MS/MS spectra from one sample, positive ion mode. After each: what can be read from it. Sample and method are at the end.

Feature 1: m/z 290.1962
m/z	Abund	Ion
55.0548	7	C4H7+
59.0497	6	C3H7O+
73.0651	28	C4H9O+
81.0702	6	C6H9+
83.0859	7	C6H11+
85.0286	22	C4H5O2+
85.0649	12	C5H9O+
93.0701	7	C7H9+
95.0855	22	C7H11+
97.0649	30	C6H9O+
99.0441	24	C5H7O2+
99.0805	100	C6H11O+
100.0841	8
101.0598	19	C5H9O2+
103.0391	9	C4H7O3+
107.0858	9	C8H11+
109.0650	11	C7H9O+
109.1014	14	C8H13+
111.0806	13	C7H11O+
113.0598	25	C6H9O2+
115.0756	28	C6H11O2+
121.1013	14
123.0806	16
123.1173	9	C9H15+
125.0965	12	C8H13O+
137.0967	8	C9H13O+
169.0862	12
255.1597	9	C14H23O4+ loss of H2O + NH3
Assignment: Likely formula C14H24O5 ([M+NH4]+, ion C14H28NO5+). Retention time: 202 s.

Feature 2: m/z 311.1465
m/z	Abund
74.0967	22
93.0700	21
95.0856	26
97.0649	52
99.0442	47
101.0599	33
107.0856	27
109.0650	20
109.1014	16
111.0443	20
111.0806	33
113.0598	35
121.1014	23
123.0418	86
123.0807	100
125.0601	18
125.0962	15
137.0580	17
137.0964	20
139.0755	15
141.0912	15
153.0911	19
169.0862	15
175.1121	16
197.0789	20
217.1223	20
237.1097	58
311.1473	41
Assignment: Small ions: 141.0912 C8H13O2+, 137.0964 C9H13O+, 125.0601 C7H9O2+, 113.0598 C6H9O2+, 111.0806 C7H11O+, 111.0443 C6H7O2+, 109.1014 C8H13+, 109.0650 C7H9O+, 107.0856 C8H11+, 101.0599 C5H9O2+, 99.0442 C5H7O2+, 97.0649 C6H9O+, 95.0856 C7H11+, 93.0700 C7H9+, 74.0967 C4H12N+. Retention time: 203 s.

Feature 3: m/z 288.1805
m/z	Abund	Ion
55.0547	11	C4H7+
59.0496	16	C3H7O+
71.0494	16	C4H7O+
73.0286	13	C3H5O2+
79.0545	10	C6H7+
83.0492	12	C5H7O+
90.9766	11
93.0699	18	C7H9+
95.0855	29	C7H11+
97.0648	100	C6H9O+
99.0441	61	C5H7O2+
99.0805	42	C6H11O+
101.0598	37	C5H9O2+
107.0857	16	C8H11+
109.0650	14	C7H9O+
109.1013	18	C8H13+
111.0806	60	C7H11O+
113.0599	50	C6H9O2+
113.0963	10	C7H13O+
115.0756	16	C6H11O2+
121.1014	22
123.0806	62
125.0964	14	C8H13O+
137.0964	17	C9H13O+
139.0757	11	C8H11O2+
153.0547	19	C8H9O3+
153.0911	13	C9H13O2+
169.0860	13	C9H13O3+
Assignment: Likely formula C14H22O5 ([M+NH4]+, ion C14H26NO5+). Retention time: 204 s.

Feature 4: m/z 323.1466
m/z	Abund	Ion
55.0547	15	C4H7+
57.0339	15	C3H5O+
59.0496	23	C3H7O+
81.0700	12	C6H9+
95.0854	11	C7H11+
97.0649	55	C6H9O+
99.0441	41	C5H7O2+
99.0805	13	C6H11O+
101.0598	31	C5H9O2+
109.0648	23	C7H9O+
109.1013	12	C8H13+
111.0441	12	C6H7O2+
111.0806	25	C7H11O+
113.0598	29	C6H9O2+
115.0755	20	C6H11O2+
121.1014	17
123.0418	44	C5H8NaO2+
123.0806	52
127.0755	11	C7H11O2+
131.0706	11	C6H11O3+
137.0964	15	C9H13O+
139.0757	11	C8H11O2+
153.0911	11	C9H13O2+
159.1168	10	C12H15+
209.0787	73	C9H14NaO4+
251.1253	11	C12H20NaO4+ loss of C3H4O2
263.1258	31	C13H20NaO4+ loss of C2H4O2
323.1467	100	precursor
Assignment: Ion formula probably C15H24NaO6+. Retention time: 205 s.

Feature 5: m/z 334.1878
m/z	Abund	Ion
55.0547	14	C4H7+
57.0340	15	C3H5O+
59.0496	21	C3H7O+
67.0546	11	C5H7+
69.0702	18	C5H9+
71.0494	11	C4H7O+
73.0651	19	C4H9O+
81.0701	13	C6H9+
85.0649	13	C5H9O+
93.0700	10	C7H9+
95.0492	10	C6H7O+
95.0856	31	C7H11+
97.0649	90	C6H9O+
99.0441	59	C5H7O2+
99.0805	12	C6H11O+
101.0598	47	C5H9O2+
109.0650	21	C7H9O+
109.1014	11	C8H13+
111.0443	11	C6H7O2+
111.0806	25	C7H11O+
113.0598	100	C6H9O2+
115.0756	30	C6H11O2+
121.1014	13
123.0806	27
125.0601	10	C7H9O2+
137.0964	12	C9H13O+
157.0860	10	C8H13O3+
169.0861	18	C9H13O3+
Assignment: Likely formula C15H24O7 ([M+NH4]+, ion C15H28NO7+). Retention time: 209 s.

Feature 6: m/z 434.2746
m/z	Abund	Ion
55.0547	15	C4H7+
59.0496	16	C3H7O+
69.0702	12	C5H9+
74.0967	36
93.0700	15	C7H9+
95.0855	29	C7H11+
97.0649	100	C6H9O+
99.0441	67	C5H7O2+
99.0805	16	C6H11O+
101.0598	58	C5H9O2+
107.0857	20	C8H11+
109.0649	38	C7H9O+
109.1013	21	C8H13+
111.0807	34	C7H11O+
113.0599	51	C6H9O2+
115.0755	34	C6H11O2+
119.0858	15	C9H11+
121.1014	23
123.0806	80
125.0600	17	C7H9O2+
127.0756	12	C7H11O2+
137.0963	28	C9H13O+
139.0755	16	C8H11O2+
141.0914	19	C8H13O2+
153.0912	12	C9H13O2+
157.0860	13	C8H13O3+
169.0861	37	C9H13O3+
258.0842	18
Assignment: Ion formula probably C21H40NO8+. Retention time: 212 s.

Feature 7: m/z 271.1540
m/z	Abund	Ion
67.0546	10	C5H7+
85.0648	7	C5H9O+
95.0492	9	C6H7O+
95.0855	22	C7H11+
97.0649	33	C6H9O+
99.0441	17	C5H7O2+
99.0806	10	C6H11O+
101.0598	30	C5H9O2+
107.0857	10	C8H11+
109.1013	13	C8H13+
111.0806	17	C7H11O+
113.0598	100	C6H9O2+
121.1014	19
123.0806	29
125.0963	20	C8H13O+
127.0757	8	C7H11O2+
137.0965	21	C9H13O+
153.0911	9	C9H13O2+
155.1068	12	C9H15O2+
167.1431	9	C11H19O+
179.1068	12	C11H15O2+ loss of C3H8O3
191.1435	12	C13H19O+ loss of CH4O4
195.1382	7	C12H19O2+ loss of C2H4O3
209.1539	18	C13H21O2+ loss of CH2O3
219.1378	11
237.1486	22
255.1223	8	C13H19O5+ loss of CH4
255.1591	25
Assignment: Ion formula probably C14H23O5+. Retention time: 212 s.

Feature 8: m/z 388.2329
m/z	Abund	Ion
74.0967	58
81.0702	13	C6H9+
83.0494	15	C5H7O+
85.0285	21	C4H5O2+
95.0856	29	C7H11+
97.0649	100	C6H9O+
99.0442	40	C5H7O2+
99.0807	17	C6H11O+
101.0598	30	C5H9O2+
107.0858	14	C8H11+
109.0650	55	C7H9O+
109.1015	20	C8H13+
111.0440	20	C6H7O2+
111.0806	31	C7H11O+
113.0599	51	C6H9O2+
115.0755	28	C6H11O2+
121.1014	22
123.0806	86
125.0597	20	C7H9O2+
127.0758	18	C7H11O2+
135.0811	14	C9H11O+
137.0964	27	C9H13O+
139.0757	21	C8H11O2+
141.0915	16	C8H13O2+
165.0915	14	C10H13O2+
169.0861	61	C9H13O3+
179.1069	17	C11H15O2+
183.1023	15	C10H15O3+
Assignment: Ion formula probably C19H34NO7+. Retention time: 212 s.

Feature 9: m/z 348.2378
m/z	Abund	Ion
55.0547	23	C4H7+
57.0340	13	C3H5O+
59.0496	19	C3H7O+
67.0546	17	C5H7+
69.0702	25	C5H9+
71.0495	17	C4H7O+
85.0285	19	C4H5O2+
85.0649	20	C5H9O+
93.0700	14	C7H9+
95.0492	11	C6H7O+
95.0856	32	C7H11+
97.0648	100	C6H9O+
99.0441	69	C5H7O2+
99.0805	22	C6H11O+
101.0598	42	C5H9O2+
107.0858	15	C8H11+
109.0650	26	C7H9O+
109.1013	13	C8H13+
111.0805	37	C7H11O+
113.0598	74	C6H9O2+
115.0756	29	C6H11O2+
121.1013	16
123.0806	39
125.0598	16	C7H9O2+
125.0964	13	C8H13O+
137.0964	12	C9H13O+
139.0758	12	C8H11O2+
141.0913	12	C8H13O2+
Assignment: Ion formula probably C17H34NO6+. This ion alone may not settle the call. Retention time: 212 s.

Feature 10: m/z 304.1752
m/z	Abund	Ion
55.0548	20	C4H7+
57.0340	20	C3H5O+
59.0496	17	C3H7O+
67.0546	13	C5H7+
71.0494	22	C4H7O+
74.0967	25
81.0701	14	C6H9+
83.0492	23	C5H7O+
83.0857	13	C6H11+
85.0650	15	C5H9O+
90.9766	15
93.0700	21	C7H9+
95.0856	24	C7H11+
97.0649	76	C6H9O+
99.0442	53	C5H7O2+
99.0805	32	C6H11O+
101.0598	35	C5H9O2+
107.0857	16	C8H11+
109.0649	43	C7H9O+
109.1013	24	C8H13+
111.0442	14	C6H7O2+
111.0806	38	C7H11O+
113.0599	100	C6H9O2+
115.0756	17	C6H11O2+
121.1013	26
123.0807	36
123.1169	15	C9H15+
127.0757	27	C7H11O2+
Assignment: Composition C14H26NO6+; not identified further. A better scan would help confirm this. Retention time: 218 s.

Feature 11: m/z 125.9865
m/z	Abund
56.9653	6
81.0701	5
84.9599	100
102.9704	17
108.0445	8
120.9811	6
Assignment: Reads as calcium adduct ion (CaC3H4NO2+). Retention time: 219 s.

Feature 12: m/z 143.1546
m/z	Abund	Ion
55.0548	4	C4H7+ loss of C4H12N2
72.0811	32	C4H10N+ loss of C4H9N
83.0857	4	C6H11+ loss of C2H8N2
84.9598	43
85.0649	17
85.0761	10	C4H9N2+ loss of C4H10
97.0648	5
98.0600	5
98.0965	6	C6H12N+ loss of C2H7N
100.1121	87	C6H14N+ loss of C2H5N
102.9704	8
113.1074	4	C6H13N2+ loss of C2H6
114.1154	100
115.1187	8
120.0238	11
121.9664	14
143.1546	16	precursor
Assignment: Likely formula C8H18N2 ([M+H]+, ion C8H19N2+). Retention time: 222 s.

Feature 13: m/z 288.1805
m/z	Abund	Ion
55.0547	18	C4H7+
57.0340	20	C3H5O+
83.0857	27	C6H11+
90.9767	37
93.0699	34	C7H9+
95.0854	24	C7H11+
97.0649	63	C6H9O+
99.0441	100	C5H7O2+
101.0598	35	C5H9O2+
107.0856	44	C8H11+
109.0649	22	C7H9O+
109.1014	31	C8H13+
111.0806	80	C7H11O+
113.0598	49	C6H9O2+
115.0755	18	C6H11O2+
119.0857	24	C9H11+
121.1014	36
123.0807	94
123.1170	26	C9H15+
125.0963	37	C8H13O+
135.0807	27	C9H11O+
137.0965	36	C9H13O+
147.1170	34	C11H15+
149.1326	28	C11H17+
151.1118	50	C10H15O+
153.0912	23	C9H13O2+
193.1228	49	C12H17O2+ loss of C2H9NO3
211.1331	38	C12H19O3+ loss of C2H7NO2
Assignment: Likely formula C14H22O5 ([M+NH4]+, ion C14H26NO5+). Retention time: 226 s.

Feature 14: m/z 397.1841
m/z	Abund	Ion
55.0547	14	C4H7+
57.0340	22	C3H5O+
69.0702	14	C5H9+
71.0495	17	C4H7O+
79.0544	18	C6H7+
83.0493	13	C5H7O+
95.0492	14	C6H7O+
95.0856	35	C7H11+
97.0649	73	C6H9O+
99.0442	59	C5H7O2+
101.0598	33	C5H9O2+
109.0650	21	C7H9O+
109.1014	15	C8H13+
111.0443	23	C6H7O2+
111.0806	24	C7H11O+
113.0599	27	C6H9O2+
115.0757	14	C6H11O2+
121.1014	13
123.0418	34	C5H8NaO2+
123.0806	52
131.0707	20	C6H11O3+
137.0966	16	C9H13O+
169.0860	13	C9H13O3+
177.0890	45	C9H14NaO2+
209.0790	100	C9H14NaO4+
210.0823	17
237.1098	19	C11H18NaO4+
397.1839	20	precursor
Assignment: Likely formula C18H30O8 ([M+Na]+, ion C18H30NaO8+). This ion alone may not settle the call. Retention time: 227 s.

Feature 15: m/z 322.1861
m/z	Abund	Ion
55.0548	59	C4H7+
57.0340	88	C3H5O+
59.0496	31	C3H7O+
67.0547	18	C5H7+
69.0338	51	C4H5O+
69.0704	16	C5H9+
71.0495	39	C4H7O+
73.0651	30	C4H9O+
75.0445	20	C3H7O2+
81.0702	14	C6H9+
83.0493	46	C5H7O+
85.0649	35	C5H9O+
93.0700	31	C7H9+
95.0494	19	C6H7O+
95.0856	78	C7H11+
97.0649	51	C6H9O+
99.0441	79	C5H7O2+
99.0804	22	C6H11O+
101.0599	27	C5H9O2+
109.0652	16	C7H9O+
111.0443	14	C6H7O2+
111.0806	100	C7H11O+
113.0598	49	C6H9O2+
115.0757	16	C6H11O2+
121.1019	12
123.0806	40
125.0967	13	C8H13O+
179.1070	17	C11H15O2+
Assignment: Likely formula C14H24O7 ([M+NH4]+, ion C14H28NO7+). Retention time: 232 s.

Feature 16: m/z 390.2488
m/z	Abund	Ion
55.0547	5	C4H7+
57.0340	4	C3H5O+
57.0704	12	C4H9+
59.0496	6	C3H7O+
69.0702	5	C5H9+
71.0858	12	C5H11+
74.0968	4
81.0700	5	C6H9+
95.0856	9	C7H11+
97.0649	31	C6H9O+
99.0441	27	C5H7O2+
99.0806	6	C6H11O+
101.0599	13	C5H9O2+
107.0857	5	C8H11+
109.0650	10	C7H9O+
109.1013	5	C8H13+
111.0806	10	C7H11O+
113.0599	18	C6H9O2+
115.0756	8	C6H11O2+
121.1015	7
123.0807	14
127.0757	5	C7H11O2+
137.0966	4	C9H13O+
141.0915	4	C8H13O2+
149.0236	100	C8H5O3+
150.0270	6
157.0862	6	C8H13O3+
167.0341	8	C8H7O4+
Assignment: Ion formula probably C19H36NO7+. A better scan would help confirm this. Retention time: 235 s.

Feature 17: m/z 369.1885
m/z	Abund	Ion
80.0235	14
93.0700	14	C7H9+
95.0468	13	C4H8NaO+
95.0857	20	C7H11+
97.0649	42	C6H9O+
99.0443	33	C5H7O2+
101.0600	16	C5H9O2+
107.0858	13	C8H11+
109.0653	19	C7H9O+
109.1016	17	C8H13+
111.0443	16	C6H7O2+
111.0807	18	C7H11O+
113.0599	34	C6H9O2+
115.0757	14	C6H11O2+
121.1017	20
123.0419	51	C5H8NaO2+
123.0807	100
137.0966	24	C9H13O+
138.0656	13
139.0756	13	C8H11O2+
177.0889	50	C9H14NaO2+
179.1070	18	C11H15O2+
181.0837	61	C8H14NaO3+
183.0634	28	C7H12NaO4+
197.1163	17
237.1103	31	C11H18NaO4+
309.2049	23
369.1882	48	precursor
Assignment: Ion formula probably C17H30NaO7+. A better scan would help confirm this. Retention time: 236 s.

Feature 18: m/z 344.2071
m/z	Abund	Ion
74.0967	71
85.0285	22	C4H5O2+
93.0700	19	C7H9+
95.0492	18	C6H7O+
95.0856	46	C7H11+
97.0649	69	C6H9O+
99.0441	83	C5H7O2+
99.0805	25	C6H11O+
101.0599	23	C5H9O2+
107.0857	42	C8H11+
109.0650	37	C7H9O+
109.1013	42	C8H13+
111.0444	20	C6H7O2+
111.0806	45	C7H11O+
113.0599	56	C6H9O2+
115.0756	30	C6H11O2+
121.1013	45
123.0807	100
123.1171	20	C9H15+
125.0964	35	C8H13O+
127.0757	18	C7H11O2+
137.0966	32	C9H13O+
139.0759	24	C8H11O2+
163.1118	21	C11H15O+
169.0862	19	C9H13O3+
175.1116	20	C12H15O+
291.1956	28
309.2065	26
Assignment: Ion formula probably C17H30NO6+. Retention time: 240 s.

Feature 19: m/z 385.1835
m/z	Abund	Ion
74.0967	52
81.0700	19	C6H9+
85.0285	21	C4H5O2+
95.0856	44	C7H11+
97.0649	68	C6H9O+
99.0442	53	C5H7O2+
107.0857	27	C8H11+
109.0650	22	C7H9O+
109.1013	28	C8H13+
111.0443	20	C6H7O2+
111.0806	29	C7H11O+
113.0601	44	C6H9O2+
121.0623	42	C6H10NaO+
121.1014	33
123.0418	83	C5H8NaO2+
123.0807	100
125.0966	19	C8H13O+
137.0573	45	C6H10NaO2+
137.0966	22	C9H13O+
153.0913	18	C9H13O2+
169.0863	24	C9H13O3+
177.0895	19	C9H14NaO2+
179.1071	37	C11H15O2+
181.0838	30	C8H14NaO3+
197.0790	68	C8H14NaO4+
197.1158	22	C9H18NaO3+
255.1207	55	C11H20NaO5+
385.1836	52	precursor
Assignment: Ion formula probably C17H30NaO8+. This ion alone may not settle the call. Retention time: 240 s.

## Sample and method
Organism: Mus musculus
Mass spectrometer: Q Exactive
Treatment: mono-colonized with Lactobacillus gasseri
Material: feces
Dataset: Mono-Colonized GF Reporter Mice
Accession: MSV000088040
